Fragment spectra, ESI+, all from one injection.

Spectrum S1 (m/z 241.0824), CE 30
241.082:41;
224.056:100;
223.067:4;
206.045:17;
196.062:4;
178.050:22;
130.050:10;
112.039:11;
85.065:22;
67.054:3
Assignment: C10H13N2O5+; most likely C10H12N2O5 as [M+H]+. No structure assigned. tR 8.2 min.
Annotated peaks: 241.082 precursor | 224.056 C10H10NO5+ loss of NH3 | 206.045 C10H8NO4+ loss of H2O + NH3 | 178.050 C9H8NO3+ loss of CH5NO2 | 130.050 C5H8NO3+ | 112.039 C5H6NO2+ | 85.065 C5H9O+

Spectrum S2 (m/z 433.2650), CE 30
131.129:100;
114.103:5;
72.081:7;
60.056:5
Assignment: Low-mass fragments fit 131.129 C5H15N4+, 72.081 C4H10N+. tR 8.9 min.

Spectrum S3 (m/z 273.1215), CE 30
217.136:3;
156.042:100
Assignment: Tentative composition C13H18N2NaO3+. tR 7.0 min.
Annotated peaks: 156.042 C8H7NNaO+

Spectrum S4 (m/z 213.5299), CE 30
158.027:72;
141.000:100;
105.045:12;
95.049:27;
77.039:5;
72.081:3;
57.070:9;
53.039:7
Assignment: No annotation. tR 8.9 min.

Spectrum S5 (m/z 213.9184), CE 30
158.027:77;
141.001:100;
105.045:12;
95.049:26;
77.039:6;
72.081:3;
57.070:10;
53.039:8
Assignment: No confident match or formula. tR 8.5 min.

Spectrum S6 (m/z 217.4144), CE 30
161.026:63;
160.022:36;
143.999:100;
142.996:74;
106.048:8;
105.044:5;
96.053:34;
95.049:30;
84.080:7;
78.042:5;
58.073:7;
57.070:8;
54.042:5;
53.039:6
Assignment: Not annotated. tR 8.5 min.

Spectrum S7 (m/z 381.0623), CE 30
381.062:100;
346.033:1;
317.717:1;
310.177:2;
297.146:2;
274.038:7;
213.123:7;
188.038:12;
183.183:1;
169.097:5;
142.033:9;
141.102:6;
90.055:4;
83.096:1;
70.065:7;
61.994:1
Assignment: Low-mass fragments fit 141.102 C7H13N2O+, 90.055 C3H8NO2+, 70.065 C4H8N+. Possible markers: 70.065 (proline immonium). tR 8.1 min.

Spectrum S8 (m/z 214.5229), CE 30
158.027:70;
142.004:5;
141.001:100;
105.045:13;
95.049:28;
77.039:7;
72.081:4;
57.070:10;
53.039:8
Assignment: No confident match or formula. The spectrum may be mixed. tR 8.5 min.

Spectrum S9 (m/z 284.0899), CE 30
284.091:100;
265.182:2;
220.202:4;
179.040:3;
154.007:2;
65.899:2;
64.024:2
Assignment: Composition C11H19KNO5+; not identified further. This ion alone may not settle the call. tR 7.4 min.

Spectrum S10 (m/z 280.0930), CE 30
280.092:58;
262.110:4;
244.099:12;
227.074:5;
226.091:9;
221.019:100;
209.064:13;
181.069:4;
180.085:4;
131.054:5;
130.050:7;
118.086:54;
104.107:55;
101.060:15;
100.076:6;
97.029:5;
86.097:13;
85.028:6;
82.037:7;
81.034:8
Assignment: Tentatively Glycero-3-phosphocholine, C[N+](C)(C)CCOP(=O)([O-])OCC(O)CO or a related isomer (C8H20NO6P, [M+Na]+). tR 8.5 min.
Annotated peaks: 280.092 precursor | 221.019 C5H11NaO6P+ loss of C3H9N | 130.050 C5H8NO3+ | 118.086 C5H12NO2+ | 104.107 C5H14NO+ | 101.060 C5H9O2+ | 100.076 C5H10NO+ | 97.029 C5H5O2+ | 86.097 C5H12N+ | 85.028 C4H5O2+ | 81.034 C5H5O+
Ranked candidates for C8H20NO6P [M+Na]+: Glycero-3-phosphocholine, C[N+](C)(C)CCOP(=O)([O-])OCC(O)CO (0.25) | beta-glycerylphosphocholine, C[N+](C)(C)CCOP(=O)([O-])OC(CO)CO (0.03) | other (0.72)

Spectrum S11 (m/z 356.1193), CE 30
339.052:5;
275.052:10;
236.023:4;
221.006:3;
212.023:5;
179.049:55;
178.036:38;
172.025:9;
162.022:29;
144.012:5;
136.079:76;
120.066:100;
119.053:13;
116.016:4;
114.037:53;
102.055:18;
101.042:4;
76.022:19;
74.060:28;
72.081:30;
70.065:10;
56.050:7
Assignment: Low-mass fragments fit 120.066 C4H10NO3+, 102.055 C4H8NO2+, 74.060 C3H8NO+, 72.081 C4H10N+, 70.065 C4H8N+, 56.050 C3H6N+. tR 8.1 min.

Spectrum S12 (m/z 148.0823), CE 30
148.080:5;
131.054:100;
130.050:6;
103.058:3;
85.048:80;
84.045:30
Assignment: Unassigned. tR 8.5 min.

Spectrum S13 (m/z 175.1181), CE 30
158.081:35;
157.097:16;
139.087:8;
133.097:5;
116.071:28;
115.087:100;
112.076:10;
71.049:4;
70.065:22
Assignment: Low-mass fragments fit 116.071 C5H10NO2+, 115.087 C5H11N2O+, 70.065 C4H8N+. Possible markers: 70.065 (proline immonium). The spectrum may be mixed. tR 8.3 min.

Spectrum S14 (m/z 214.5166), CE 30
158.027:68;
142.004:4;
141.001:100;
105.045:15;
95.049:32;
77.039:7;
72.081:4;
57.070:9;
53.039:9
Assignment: Not annotated. tR 8.5 min.

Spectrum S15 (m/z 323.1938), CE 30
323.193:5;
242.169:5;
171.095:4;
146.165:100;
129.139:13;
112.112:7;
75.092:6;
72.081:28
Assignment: Low-mass fragments fit 146.165 C7H20N3+, 129.139 C7H17N2+, 112.112 C7H14N+, 75.092 C3H11N2+, 72.081 C4H10N+. tR 8.7 min.

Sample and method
Organism: Arabidopsis thaliana
MS platform: Thermo Q Exactive HF hybrid Orbitrap
Run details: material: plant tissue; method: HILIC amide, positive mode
Data set: Arabidopsis Nit1 knockout metabolomics
